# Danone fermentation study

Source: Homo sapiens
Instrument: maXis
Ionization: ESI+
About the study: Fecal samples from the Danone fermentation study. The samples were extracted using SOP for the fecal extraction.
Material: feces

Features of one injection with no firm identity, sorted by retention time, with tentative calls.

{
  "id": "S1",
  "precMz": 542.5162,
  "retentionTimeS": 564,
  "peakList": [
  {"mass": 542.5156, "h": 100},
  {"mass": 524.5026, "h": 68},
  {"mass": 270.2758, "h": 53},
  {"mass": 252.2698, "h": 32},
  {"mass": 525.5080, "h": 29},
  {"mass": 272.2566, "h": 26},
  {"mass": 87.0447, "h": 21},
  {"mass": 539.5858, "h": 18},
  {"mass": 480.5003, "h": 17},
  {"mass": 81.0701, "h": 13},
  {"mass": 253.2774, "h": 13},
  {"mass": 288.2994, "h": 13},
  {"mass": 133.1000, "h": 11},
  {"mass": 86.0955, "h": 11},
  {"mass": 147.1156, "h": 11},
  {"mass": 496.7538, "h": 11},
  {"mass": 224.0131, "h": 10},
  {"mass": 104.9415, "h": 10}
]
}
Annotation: Tentatively the lipid Cer 33:0;O3 (C33H67NO4, [M+H]+).

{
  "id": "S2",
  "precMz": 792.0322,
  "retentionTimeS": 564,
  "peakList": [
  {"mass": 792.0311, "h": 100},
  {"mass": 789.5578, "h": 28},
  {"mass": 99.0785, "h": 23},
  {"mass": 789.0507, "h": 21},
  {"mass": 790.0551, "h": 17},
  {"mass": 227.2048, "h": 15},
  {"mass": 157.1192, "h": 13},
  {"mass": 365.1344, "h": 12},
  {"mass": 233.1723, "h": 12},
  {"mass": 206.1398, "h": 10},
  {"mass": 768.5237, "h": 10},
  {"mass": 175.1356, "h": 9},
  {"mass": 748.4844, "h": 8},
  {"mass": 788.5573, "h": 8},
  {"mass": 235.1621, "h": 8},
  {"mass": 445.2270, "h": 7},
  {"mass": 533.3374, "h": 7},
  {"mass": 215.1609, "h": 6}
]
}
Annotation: Unknown.

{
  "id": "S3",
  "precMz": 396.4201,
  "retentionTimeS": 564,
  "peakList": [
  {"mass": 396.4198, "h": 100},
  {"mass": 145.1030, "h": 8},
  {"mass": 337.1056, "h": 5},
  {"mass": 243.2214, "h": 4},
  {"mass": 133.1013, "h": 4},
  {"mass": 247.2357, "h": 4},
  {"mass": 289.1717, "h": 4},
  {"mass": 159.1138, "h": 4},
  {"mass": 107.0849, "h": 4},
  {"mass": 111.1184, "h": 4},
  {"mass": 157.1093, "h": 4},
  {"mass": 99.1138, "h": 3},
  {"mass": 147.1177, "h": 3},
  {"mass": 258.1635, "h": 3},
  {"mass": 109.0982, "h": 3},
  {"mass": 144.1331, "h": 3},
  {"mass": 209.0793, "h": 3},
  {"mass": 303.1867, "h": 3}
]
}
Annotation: Ion formula probably C26H54NO+. A better scan would help confirm this.

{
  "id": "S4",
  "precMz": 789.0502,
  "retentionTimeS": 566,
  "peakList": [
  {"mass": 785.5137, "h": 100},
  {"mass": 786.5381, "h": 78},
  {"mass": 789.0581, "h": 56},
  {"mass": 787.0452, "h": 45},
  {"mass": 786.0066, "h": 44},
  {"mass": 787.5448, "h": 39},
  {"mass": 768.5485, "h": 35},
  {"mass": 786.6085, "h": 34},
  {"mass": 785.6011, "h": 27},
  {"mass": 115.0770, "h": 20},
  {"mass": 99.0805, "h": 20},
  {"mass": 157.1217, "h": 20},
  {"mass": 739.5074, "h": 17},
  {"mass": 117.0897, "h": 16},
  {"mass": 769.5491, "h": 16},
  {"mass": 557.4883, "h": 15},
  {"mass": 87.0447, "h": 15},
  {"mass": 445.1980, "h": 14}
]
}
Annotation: Small ions: 99.0805 C6H11O+, 87.0447 C4H7O2+.

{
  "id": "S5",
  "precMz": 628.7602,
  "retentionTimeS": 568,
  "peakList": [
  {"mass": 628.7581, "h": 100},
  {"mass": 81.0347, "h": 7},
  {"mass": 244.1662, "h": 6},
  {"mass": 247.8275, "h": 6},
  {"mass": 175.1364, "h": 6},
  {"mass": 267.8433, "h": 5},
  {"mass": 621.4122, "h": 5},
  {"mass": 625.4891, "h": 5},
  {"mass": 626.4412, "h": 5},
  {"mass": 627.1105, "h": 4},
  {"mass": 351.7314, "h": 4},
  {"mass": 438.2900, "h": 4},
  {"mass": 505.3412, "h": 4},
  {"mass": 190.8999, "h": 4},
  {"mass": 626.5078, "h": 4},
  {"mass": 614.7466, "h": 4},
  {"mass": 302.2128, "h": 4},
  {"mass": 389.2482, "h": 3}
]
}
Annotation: Likely inorganic or metal-containing ion. A better scan would help confirm this.

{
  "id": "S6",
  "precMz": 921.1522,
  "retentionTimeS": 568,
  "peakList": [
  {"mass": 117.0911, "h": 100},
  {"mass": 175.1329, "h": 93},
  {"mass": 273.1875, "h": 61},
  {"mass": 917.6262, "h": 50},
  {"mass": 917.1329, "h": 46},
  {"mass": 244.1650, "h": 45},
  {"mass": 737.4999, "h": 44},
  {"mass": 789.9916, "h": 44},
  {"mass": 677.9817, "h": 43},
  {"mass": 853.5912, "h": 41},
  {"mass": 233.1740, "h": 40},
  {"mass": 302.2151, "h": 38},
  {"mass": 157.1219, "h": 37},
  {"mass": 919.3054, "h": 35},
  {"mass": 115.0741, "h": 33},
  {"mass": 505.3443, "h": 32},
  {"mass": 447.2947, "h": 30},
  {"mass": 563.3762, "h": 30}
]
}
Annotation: Small ions: 117.0911 C6H13O2+.

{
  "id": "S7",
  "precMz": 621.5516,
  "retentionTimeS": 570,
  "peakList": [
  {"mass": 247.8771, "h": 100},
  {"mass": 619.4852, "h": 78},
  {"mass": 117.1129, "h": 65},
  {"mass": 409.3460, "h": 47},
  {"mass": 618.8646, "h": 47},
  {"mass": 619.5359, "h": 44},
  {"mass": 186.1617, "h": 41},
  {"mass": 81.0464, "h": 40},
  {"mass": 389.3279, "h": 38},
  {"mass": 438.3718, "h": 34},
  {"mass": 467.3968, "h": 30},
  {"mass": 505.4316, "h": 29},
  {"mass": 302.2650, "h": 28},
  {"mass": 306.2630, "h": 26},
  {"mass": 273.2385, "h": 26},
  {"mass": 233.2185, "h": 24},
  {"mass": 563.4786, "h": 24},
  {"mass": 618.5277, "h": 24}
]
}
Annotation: Small ions: 117.1129 C4H13N4+.

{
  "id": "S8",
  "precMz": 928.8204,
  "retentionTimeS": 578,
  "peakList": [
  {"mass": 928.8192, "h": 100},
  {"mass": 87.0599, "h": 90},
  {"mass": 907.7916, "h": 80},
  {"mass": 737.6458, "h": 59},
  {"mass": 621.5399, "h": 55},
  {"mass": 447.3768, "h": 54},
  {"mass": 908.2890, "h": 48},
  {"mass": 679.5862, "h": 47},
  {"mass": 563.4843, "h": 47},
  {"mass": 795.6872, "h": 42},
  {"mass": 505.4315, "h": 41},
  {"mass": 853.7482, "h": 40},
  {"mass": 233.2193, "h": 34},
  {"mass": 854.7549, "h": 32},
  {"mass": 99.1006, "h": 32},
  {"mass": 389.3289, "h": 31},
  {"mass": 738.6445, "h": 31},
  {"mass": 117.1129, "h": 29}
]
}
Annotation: Small ions: 117.1129 C4H13N4+.

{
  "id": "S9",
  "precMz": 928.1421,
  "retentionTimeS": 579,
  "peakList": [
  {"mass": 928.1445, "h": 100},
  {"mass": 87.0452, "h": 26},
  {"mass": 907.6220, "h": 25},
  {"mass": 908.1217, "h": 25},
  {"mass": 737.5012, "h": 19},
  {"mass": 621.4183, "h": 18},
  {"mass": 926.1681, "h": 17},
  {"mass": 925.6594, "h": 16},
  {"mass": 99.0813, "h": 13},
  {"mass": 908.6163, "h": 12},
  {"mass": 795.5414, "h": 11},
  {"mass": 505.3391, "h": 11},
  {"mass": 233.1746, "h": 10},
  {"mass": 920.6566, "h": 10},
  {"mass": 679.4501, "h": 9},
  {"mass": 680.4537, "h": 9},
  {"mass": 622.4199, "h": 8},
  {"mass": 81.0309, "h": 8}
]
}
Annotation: Small ions: 99.0813 C6H11O+.

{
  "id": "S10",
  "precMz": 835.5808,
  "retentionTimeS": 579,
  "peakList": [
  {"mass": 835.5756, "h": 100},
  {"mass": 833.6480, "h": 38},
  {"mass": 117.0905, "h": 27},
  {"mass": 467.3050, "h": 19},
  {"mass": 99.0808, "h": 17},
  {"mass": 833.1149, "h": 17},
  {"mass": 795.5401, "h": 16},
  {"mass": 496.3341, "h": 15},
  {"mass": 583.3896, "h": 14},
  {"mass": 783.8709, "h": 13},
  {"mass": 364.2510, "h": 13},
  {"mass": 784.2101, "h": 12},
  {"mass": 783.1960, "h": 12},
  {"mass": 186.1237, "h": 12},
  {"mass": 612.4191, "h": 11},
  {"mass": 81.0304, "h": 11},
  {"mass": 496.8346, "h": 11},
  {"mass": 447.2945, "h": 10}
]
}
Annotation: Small ions: 99.0808 C6H11O+.

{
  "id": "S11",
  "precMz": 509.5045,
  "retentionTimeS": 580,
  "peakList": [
  {"mass": 282.2789, "h": 100, "annotation": "C18H36NO+"},
  {"mass": 509.5048, "h": 91, "annotation": "C32H65N2O2+ precursor"},
  {"mass": 254.2486, "h": 89, "annotation": "C16H32NO+"},
  {"mass": 142.9384, "h": 47},
  {"mass": 271.2787, "h": 24},
  {"mass": 283.2829, "h": 23},
  {"mass": 299.3094, "h": 20},
  {"mass": 253.2635, "h": 18, "annotation": "C16H33N2+"},
  {"mass": 281.2910, "h": 15},
  {"mass": 300.3065, "h": 13},
  {"mass": 310.3119, "h": 8},
  {"mass": 254.0977, "h": 6},
  {"mass": 254.1933, "h": 6},
  {"mass": 226.2151, "h": 6, "annotation": "C14H28NO+"},
  {"mass": 256.2990, "h": 6, "annotation": "C17H38N+"},
  {"mass": 282.2246, "h": 6},
  {"mass": 255.2547, "h": 6},
  {"mass": 495.3520, "h": 5}
]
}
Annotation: Tentatively N-[2-(tetradecanoylamino)ethyl]hexadecanamide, CCCCCCCCCCCCCCCC(=O)NCCNC(=O)CCCCCCCCCCCCC or a related isomer (C32H64N2O2, [M+H]+).
Possible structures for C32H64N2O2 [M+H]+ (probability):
  N-[2-(tetradecanoylamino)ethyl]hexadecanamide, CCCCCCCCCCCCCCCC(=O)NCCNC(=O)CCCCCCCCCCCCC 61%
  other 39%

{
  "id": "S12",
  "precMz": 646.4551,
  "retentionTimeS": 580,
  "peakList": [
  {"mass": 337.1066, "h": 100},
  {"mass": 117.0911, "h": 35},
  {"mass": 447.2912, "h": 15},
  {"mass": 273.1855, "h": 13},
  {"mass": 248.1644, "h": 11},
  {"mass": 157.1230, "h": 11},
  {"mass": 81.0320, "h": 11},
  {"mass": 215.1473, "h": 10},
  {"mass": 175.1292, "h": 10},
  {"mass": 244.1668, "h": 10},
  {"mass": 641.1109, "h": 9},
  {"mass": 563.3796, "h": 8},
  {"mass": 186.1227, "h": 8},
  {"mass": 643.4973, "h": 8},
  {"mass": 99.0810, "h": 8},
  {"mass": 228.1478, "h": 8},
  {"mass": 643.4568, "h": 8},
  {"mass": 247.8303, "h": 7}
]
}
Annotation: Small ions: 117.0911 C6H13O2+, 99.0810 C6H11O+.

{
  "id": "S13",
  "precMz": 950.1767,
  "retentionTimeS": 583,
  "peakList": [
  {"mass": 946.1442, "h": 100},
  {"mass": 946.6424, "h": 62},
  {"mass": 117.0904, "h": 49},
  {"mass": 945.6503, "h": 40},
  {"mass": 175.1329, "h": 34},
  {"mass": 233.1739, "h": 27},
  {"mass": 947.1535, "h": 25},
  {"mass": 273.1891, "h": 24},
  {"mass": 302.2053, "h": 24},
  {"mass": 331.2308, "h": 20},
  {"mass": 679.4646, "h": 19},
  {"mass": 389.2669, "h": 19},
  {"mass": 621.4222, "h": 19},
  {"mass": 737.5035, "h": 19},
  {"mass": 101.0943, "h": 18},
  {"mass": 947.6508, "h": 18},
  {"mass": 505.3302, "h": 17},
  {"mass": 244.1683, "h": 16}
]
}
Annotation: Unassigned.

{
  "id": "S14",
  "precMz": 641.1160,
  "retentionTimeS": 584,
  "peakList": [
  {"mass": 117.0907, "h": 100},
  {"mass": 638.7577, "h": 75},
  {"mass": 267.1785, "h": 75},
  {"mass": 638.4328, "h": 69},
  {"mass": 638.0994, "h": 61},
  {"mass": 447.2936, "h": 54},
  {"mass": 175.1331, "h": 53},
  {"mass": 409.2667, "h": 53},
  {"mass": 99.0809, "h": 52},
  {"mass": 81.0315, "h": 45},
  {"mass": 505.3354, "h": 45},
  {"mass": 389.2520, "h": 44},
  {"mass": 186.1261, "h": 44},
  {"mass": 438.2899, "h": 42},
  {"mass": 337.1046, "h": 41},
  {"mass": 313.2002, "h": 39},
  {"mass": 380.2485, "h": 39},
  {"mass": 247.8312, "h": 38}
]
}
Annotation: Ion formula probably C30H25O16+. A better scan would help confirm this. Some main peaks are unassigned, so the spectrum may be mixed.

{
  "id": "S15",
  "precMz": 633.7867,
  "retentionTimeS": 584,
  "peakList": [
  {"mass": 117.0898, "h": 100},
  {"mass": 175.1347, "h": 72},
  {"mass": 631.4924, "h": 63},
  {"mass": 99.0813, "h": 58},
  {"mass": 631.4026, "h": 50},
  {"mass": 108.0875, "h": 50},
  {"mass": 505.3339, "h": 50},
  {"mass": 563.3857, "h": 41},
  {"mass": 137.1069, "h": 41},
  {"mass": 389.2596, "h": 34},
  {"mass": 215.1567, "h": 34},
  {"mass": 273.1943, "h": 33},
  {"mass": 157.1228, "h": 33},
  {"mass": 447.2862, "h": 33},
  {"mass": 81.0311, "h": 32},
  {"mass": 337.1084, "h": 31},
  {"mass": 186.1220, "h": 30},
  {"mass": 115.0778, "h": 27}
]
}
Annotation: Small ions: 157.1228 C9H17O2+, 137.1069 C8H13N2+.

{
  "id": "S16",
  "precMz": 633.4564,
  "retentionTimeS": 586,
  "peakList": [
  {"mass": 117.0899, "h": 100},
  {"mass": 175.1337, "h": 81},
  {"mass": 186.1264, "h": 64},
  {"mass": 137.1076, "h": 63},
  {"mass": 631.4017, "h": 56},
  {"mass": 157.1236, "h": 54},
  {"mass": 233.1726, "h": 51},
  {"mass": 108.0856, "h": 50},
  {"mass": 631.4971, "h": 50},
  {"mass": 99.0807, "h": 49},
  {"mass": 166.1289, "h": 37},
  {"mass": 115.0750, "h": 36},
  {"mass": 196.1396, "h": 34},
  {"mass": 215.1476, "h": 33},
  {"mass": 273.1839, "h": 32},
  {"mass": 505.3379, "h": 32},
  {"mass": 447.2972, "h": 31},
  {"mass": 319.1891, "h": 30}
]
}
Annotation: Small ions: 137.1076 C8H13N2+, 99.0807 C6H11O+.

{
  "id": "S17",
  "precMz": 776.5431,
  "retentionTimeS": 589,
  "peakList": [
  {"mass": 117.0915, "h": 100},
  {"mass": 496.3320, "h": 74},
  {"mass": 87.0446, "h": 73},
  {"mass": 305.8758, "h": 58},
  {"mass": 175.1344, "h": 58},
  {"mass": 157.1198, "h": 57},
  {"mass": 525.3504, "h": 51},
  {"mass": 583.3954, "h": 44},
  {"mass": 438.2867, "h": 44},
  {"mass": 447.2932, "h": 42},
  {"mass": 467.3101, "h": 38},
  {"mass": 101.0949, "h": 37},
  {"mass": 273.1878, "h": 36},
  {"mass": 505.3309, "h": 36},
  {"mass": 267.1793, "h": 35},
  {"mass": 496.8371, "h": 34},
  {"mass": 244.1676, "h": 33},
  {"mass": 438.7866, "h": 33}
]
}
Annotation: Small ions: 117.0915 C6H13O2+, 87.0446 C4H7O2+.

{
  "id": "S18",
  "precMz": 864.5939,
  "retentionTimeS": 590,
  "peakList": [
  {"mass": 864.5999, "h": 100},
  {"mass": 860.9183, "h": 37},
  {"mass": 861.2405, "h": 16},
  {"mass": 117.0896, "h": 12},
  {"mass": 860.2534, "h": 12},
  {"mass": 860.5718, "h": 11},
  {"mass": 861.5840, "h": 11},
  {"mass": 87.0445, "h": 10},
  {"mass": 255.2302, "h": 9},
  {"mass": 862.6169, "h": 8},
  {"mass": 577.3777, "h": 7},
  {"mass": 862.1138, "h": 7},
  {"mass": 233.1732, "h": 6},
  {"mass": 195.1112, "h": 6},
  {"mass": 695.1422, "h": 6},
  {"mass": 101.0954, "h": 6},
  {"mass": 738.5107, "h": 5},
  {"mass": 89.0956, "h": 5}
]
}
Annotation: Small ions: 89.0956 C5H13O+, 87.0445 C4H7O2+.

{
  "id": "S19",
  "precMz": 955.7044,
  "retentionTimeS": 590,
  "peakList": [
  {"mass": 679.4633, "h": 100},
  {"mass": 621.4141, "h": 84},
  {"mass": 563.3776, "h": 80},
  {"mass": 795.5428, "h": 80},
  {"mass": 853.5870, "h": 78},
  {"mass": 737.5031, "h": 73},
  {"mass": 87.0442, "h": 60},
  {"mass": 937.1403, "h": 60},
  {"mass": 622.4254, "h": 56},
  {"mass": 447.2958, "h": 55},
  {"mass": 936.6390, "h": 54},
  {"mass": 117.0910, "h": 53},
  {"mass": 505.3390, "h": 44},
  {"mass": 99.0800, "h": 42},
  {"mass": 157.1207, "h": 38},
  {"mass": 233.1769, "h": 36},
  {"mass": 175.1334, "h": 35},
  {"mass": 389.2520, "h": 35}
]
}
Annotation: Small ions: 117.0910 C6H13O2+, 87.0442 C4H7O2+.

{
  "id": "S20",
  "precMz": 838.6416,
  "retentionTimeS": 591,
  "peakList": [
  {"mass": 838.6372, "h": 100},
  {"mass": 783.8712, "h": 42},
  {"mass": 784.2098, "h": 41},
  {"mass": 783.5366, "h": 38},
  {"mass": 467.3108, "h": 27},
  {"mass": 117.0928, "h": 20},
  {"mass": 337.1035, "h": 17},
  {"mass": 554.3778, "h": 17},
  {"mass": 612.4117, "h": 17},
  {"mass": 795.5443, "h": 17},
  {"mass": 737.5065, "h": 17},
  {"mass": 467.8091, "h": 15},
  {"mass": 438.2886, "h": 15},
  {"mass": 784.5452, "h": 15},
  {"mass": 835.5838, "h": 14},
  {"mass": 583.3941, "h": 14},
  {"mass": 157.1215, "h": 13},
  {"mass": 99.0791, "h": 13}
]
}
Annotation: Ion formula probably C46H89NNaO10+. Another ion of the same compound would help confirm this.

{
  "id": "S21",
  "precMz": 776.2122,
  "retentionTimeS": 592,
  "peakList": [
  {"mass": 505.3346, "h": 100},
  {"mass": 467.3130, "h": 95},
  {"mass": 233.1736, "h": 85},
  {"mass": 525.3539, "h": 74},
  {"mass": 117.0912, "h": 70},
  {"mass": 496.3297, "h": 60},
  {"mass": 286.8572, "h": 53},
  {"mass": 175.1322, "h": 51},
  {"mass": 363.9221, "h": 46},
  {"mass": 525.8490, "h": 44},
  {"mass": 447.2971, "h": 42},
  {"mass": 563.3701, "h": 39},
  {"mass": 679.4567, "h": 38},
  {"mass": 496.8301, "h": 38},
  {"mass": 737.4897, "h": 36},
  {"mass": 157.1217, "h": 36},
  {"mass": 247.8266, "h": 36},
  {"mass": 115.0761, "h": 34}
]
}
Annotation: Small ions: 117.0912 C6H13O2+, 115.0761 C6H11O2+.

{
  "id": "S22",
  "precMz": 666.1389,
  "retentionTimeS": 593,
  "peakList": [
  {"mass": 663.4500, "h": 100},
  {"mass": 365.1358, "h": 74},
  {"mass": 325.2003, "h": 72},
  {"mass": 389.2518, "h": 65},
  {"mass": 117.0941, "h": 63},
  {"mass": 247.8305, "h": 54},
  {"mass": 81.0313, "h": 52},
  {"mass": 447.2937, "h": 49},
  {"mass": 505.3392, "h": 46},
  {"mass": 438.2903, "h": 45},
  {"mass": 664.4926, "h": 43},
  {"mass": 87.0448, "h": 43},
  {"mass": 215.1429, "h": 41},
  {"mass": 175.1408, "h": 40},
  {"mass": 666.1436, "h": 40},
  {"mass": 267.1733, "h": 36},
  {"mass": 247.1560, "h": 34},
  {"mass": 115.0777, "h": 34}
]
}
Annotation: Likely inorganic or metal-containing ion. A better scan would help confirm this.

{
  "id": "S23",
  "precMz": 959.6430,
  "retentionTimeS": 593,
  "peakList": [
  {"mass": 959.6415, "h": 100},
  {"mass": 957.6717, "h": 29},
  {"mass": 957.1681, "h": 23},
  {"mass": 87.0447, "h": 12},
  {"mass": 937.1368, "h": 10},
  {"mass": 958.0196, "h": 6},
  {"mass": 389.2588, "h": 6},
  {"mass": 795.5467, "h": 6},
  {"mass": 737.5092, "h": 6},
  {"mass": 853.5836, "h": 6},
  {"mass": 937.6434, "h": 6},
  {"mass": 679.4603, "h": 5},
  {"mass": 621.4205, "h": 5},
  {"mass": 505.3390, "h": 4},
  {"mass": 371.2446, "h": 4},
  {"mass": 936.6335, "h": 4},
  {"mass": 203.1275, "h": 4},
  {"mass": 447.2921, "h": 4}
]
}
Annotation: Small ions: 87.0447 C4H7O2+.

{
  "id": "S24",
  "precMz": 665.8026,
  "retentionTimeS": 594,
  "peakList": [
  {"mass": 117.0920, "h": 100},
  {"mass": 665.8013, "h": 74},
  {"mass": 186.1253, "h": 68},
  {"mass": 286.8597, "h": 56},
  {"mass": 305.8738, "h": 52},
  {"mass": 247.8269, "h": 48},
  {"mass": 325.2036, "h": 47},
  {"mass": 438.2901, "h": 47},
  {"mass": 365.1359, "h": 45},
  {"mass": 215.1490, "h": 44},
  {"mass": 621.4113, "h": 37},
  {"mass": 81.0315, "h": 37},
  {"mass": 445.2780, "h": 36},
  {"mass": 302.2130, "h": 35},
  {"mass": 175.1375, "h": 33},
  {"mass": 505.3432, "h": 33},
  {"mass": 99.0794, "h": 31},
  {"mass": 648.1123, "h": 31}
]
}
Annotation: Likely inorganic or metal-containing ion. A better scan would help confirm this.

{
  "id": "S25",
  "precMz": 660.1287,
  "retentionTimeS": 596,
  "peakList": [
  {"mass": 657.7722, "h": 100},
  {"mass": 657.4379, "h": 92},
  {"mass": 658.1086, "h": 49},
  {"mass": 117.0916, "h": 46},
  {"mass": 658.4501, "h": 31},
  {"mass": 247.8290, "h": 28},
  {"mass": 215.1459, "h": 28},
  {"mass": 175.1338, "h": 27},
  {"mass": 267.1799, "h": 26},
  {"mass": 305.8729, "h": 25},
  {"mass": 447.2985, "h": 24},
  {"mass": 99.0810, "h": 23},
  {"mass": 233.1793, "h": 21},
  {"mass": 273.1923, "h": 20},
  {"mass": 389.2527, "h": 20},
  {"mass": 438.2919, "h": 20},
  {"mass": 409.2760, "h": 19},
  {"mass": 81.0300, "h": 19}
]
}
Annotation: Small ions: 117.0916 C6H13O2+, 99.0810 C6H11O+.
